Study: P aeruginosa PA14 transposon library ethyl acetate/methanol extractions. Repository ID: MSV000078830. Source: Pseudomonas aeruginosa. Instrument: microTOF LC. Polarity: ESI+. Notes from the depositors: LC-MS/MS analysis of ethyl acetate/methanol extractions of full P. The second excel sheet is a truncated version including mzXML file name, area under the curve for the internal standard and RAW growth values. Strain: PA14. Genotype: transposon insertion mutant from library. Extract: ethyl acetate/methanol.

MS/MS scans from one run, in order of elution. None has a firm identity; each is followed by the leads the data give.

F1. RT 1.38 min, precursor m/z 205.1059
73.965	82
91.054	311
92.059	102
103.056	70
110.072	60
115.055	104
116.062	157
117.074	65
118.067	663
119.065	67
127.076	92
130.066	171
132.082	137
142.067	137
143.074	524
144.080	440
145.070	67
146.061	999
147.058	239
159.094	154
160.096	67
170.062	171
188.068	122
Likely calcium adduct ion: CaC6H19N3O2+.

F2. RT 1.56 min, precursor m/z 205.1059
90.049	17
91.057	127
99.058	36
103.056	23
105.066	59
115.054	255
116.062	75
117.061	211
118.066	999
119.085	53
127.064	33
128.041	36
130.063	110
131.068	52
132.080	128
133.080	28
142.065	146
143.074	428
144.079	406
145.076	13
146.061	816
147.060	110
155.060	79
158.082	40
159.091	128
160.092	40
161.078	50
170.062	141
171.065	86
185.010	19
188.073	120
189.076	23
Likely calcium adduct ion: CaC6H19N3O2+.

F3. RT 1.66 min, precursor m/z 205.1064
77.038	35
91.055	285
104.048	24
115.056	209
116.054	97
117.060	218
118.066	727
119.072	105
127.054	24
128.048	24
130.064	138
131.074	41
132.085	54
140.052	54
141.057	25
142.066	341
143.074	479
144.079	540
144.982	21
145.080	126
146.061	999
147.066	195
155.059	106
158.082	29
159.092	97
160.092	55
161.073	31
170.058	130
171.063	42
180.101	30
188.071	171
Likely calcium adduct ion: CaC6H19N3O2+.

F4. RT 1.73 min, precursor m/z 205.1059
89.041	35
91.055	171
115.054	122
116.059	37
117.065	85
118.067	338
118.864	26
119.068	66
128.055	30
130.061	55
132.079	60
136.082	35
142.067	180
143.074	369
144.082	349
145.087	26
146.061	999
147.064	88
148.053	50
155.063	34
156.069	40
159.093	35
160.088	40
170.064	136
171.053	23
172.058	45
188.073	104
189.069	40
Likely calcium adduct ion: CaC6H19N3O2+.

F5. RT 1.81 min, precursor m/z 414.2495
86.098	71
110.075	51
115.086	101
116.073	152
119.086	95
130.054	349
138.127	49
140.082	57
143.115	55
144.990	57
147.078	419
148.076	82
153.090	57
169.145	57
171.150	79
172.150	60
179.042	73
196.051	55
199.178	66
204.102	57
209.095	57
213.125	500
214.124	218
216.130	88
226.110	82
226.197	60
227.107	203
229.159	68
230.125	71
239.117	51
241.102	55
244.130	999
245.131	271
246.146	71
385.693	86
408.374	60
Tentative composition C21H36NO7+. This spectrum alone may not be enough to confirm it.
Peaks:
227.107: C15H15O2+
214.124: C14H16NO+
213.125: C15H17O+
209.095: C15H13O+
204.102: C12H14NO2+
153.090: C9H13O2+
148.076: C9H10NO+
138.127: C9H16N+
119.086: C9H11+
86.098: C5H12N+

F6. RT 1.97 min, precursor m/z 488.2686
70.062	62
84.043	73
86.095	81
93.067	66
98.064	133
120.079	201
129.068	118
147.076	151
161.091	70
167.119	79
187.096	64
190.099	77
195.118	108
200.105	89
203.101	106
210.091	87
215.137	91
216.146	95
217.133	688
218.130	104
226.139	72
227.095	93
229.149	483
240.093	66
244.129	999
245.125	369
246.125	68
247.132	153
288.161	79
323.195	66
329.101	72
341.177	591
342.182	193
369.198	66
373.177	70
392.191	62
Tentative composition C21H38N5O8+. This spectrum alone may not be enough to confirm it.
Peaks:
392.191: C18H26N5O5+ (loss of C3H12O3)
373.177: C20H25N2O5+
329.101: C13H17N2O8+
247.132: C15H19O3+
245.125: C9H17N4O4+
244.129: C10H18N3O4+
240.093: C5H14N5O6+
227.095: C12H11N4O+
226.139: C7H20N3O5+
218.130: C12H16N3O+
217.133: C13H17N2O+
216.146: C8H18N5O2+
210.091: C14H12NO+
195.118: C15H15+
167.119: C9H15N2O+
147.076: C5H11N2O3+
129.068: C5H9N2O2+
120.079: C8H10N+
93.067: C2H9N2O2+
86.095: C5H12N+
84.043: C4H6NO+

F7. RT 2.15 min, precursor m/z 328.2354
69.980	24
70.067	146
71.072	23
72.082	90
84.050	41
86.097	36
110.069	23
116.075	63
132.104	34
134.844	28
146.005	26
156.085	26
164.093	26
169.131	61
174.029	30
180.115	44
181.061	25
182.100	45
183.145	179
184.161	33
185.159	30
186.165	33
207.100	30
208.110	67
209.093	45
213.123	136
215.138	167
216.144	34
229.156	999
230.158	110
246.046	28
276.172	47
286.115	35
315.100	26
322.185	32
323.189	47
Tentative composition C14H34NO7+. This spectrum alone may not be enough to confirm it. Much of the strong signal is not assigned to this ion.

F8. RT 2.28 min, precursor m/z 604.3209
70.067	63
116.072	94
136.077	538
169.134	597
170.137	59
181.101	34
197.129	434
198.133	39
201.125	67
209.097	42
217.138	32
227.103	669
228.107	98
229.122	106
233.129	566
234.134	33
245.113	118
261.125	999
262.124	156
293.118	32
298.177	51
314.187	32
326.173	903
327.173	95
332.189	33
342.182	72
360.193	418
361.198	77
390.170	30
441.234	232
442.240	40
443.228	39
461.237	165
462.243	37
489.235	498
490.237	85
Likely CC(C)C(N)C(=O)N1CCCC1C(=O)NC(Cc1ccc(O)cc1)C(=O)N1CCCC1C(=O)NC(CCC(N)=O)C(=O)O or a close isomer (C29H42N6O8, [M+H]+). Likely class: Polypeptides. What was isolated is the M+1 isotope of that ion.

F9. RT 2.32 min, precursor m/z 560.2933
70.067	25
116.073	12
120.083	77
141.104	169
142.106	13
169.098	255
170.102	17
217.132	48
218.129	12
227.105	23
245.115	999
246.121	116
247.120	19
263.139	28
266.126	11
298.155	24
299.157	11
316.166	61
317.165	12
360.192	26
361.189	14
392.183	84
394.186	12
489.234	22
C24H42N5O10+; most likely C24H41N5O10 as [M+H]+. No structure assigned. A better scan would help confirm this.
Candidates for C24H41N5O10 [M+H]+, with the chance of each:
CCC(C)C(NC(=O)C(CCC(=O)O)NC(=O)C(N)C(C)O)C(=O)N1CCCC1C(=O)NC(C(=O)O)C(C)O (in silico) (9%)
CC(C)CC(NC(=O)C(CCC(=O)O)NC(=O)C(N)C(C)O)C(=O)N1CCCC1C(=O)NC(C(=O)O)C(C)O (in silico) (5%)
other (86%)
Peaks:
169.098: C8H13N2O2+
120.083: C8H10N+

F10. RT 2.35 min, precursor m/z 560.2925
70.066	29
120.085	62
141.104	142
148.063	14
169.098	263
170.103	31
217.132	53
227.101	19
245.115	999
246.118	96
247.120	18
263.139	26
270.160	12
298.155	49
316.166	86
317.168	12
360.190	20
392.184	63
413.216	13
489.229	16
C24H42N5O10+; most likely C24H41N5O10 as [M+H]+. No structure assigned. A better scan would help confirm this.
Candidates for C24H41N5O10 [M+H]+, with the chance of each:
CCC(C)C(NC(=O)C(CCC(=O)O)NC(=O)C(N)C(C)O)C(=O)N1CCCC1C(=O)NC(C(=O)O)C(C)O (in silico) (9%)
CC(C)CC(NC(=O)C(CCC(=O)O)NC(=O)C(N)C(C)O)C(=O)N1CCCC1C(=O)NC(C(=O)O)C(C)O (in silico) (5%)
other (86%)
Peaks:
298.155: C17H20N3O2+
217.132: C13H17N2O+
169.098: C8H13N2O2+
141.104: C7H13N2O+

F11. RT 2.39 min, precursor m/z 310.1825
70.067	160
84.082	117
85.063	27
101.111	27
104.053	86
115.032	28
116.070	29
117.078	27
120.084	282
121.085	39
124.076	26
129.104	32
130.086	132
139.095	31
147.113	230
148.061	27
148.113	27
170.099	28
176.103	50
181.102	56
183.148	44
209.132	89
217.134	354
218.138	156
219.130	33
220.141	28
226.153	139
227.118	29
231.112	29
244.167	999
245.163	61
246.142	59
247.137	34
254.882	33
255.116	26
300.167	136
Tentative composition C20H24NO2+. This spectrum alone may not be enough to confirm it. Much of the strong signal is not assigned to this ion.

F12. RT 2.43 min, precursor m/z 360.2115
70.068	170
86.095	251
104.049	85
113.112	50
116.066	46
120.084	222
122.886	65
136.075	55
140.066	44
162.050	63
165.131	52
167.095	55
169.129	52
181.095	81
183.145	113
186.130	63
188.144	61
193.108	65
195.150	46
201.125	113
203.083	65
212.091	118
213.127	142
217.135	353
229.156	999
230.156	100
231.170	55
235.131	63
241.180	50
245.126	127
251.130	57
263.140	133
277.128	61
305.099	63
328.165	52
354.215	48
Tentative composition C16H30N3O6+. This spectrum alone may not be enough to confirm it.
Peaks:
263.140: C14H19N2O3+ (loss of C2H11NO3)
251.130: C14H19O4+
245.126: C14H17N2O2+
241.180: C14H25O3+
231.170: C11H23N2O3+
230.156: C15H20NO+
229.156: C11H21N2O3+
217.135: C13H17N2O+
213.127: C15H17O+
212.091: C10H14NO4+
195.150: C11H19N2O+
193.108: C8H17O5+
188.144: C13H18N+
162.050: C4H8N3O4+
136.075: C8H10NO+
104.049: C7H6N+
86.095: C5H12N+

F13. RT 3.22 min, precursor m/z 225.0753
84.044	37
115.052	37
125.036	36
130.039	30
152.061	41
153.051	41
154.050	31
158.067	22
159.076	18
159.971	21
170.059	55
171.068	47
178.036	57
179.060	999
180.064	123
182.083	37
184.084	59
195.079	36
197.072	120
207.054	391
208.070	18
Tentative composition C12H9N4O+.

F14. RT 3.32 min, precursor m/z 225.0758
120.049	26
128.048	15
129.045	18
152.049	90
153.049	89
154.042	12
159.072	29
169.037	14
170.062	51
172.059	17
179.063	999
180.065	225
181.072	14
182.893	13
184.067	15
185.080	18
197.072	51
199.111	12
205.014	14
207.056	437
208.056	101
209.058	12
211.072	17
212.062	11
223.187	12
Tentative composition C12H9N4O+. Much of the strong signal is not assigned to this ion.

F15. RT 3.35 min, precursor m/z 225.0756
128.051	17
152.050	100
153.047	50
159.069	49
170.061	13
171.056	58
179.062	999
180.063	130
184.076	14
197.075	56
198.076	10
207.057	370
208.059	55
Tentative composition C12H9N4O+.

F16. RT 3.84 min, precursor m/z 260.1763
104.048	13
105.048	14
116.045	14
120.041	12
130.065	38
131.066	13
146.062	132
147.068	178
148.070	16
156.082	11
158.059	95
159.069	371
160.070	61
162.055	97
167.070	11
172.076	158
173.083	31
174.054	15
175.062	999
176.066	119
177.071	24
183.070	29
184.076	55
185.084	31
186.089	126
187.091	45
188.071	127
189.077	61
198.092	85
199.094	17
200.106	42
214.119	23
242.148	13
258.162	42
Tentative composition C15H22N3O+. This spectrum alone may not be enough to confirm it.
